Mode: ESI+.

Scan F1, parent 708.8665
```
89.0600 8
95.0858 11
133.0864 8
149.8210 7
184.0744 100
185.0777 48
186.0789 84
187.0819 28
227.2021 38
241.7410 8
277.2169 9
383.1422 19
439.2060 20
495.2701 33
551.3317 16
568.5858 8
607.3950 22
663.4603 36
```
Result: Small ions: 95.0858 C7H11+, 89.0600 C4H9O2+. No formula scored well. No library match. It comes off at 6.4 min. CE 35.

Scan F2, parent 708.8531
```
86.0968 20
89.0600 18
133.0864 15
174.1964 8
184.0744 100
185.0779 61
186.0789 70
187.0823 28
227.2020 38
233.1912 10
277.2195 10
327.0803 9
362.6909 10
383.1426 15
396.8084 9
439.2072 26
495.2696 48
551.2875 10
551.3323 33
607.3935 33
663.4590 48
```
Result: Small ions: 174.1964 C9H24N3+, 89.0600 C4H9O2+, 86.0968 C5H12N+. No formula scored well. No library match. The spectrum may be mixed. It comes off at 6.4 min. CE 35.

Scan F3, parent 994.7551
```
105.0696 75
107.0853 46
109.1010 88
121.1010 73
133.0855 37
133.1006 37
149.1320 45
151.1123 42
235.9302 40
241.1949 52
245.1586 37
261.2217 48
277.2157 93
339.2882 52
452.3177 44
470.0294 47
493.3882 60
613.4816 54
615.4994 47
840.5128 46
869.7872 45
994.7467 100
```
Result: Small ions: 149.1320 C11H17+, 133.1006 C10H13+, 133.0855 C6H13O3+, 121.1010 C9H13+, 109.1010 C8H13+, 107.0853 C8H11+, 105.0696 C8H9+. No formula scored well. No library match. It comes off at 6.4 min. CE 35.

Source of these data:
Species: Homo sapiens
Mass spectrometer: Obitrap ID-X Tribrid
Clinical group: deceased body donor
Decomposition stage: Fresh
Time: 2-10 days (fresh, pre-placement)
Material: tibial bone
Method: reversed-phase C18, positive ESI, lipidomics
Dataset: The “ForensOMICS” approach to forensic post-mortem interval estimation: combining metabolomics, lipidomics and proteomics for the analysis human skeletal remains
